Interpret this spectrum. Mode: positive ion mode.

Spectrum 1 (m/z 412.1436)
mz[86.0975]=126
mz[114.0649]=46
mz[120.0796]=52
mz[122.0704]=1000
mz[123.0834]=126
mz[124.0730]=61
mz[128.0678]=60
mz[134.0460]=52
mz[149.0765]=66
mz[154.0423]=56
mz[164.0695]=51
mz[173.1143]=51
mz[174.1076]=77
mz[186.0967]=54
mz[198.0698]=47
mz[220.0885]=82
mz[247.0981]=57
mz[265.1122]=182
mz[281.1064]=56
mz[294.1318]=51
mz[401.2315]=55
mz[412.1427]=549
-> Small ions: 122.0704 C6H8N3+, 120.0796 C8H10N+. Formula candidates: C20H22N5O3S+, score 0.20. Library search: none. Eluted at 2.5 min.

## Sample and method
Organism: Homo sapiens
Acquired on: maXis
Method: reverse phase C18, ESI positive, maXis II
Extract: methanol-water (1:1)
Material: feces
Clinical group: healthy
Title: twin study
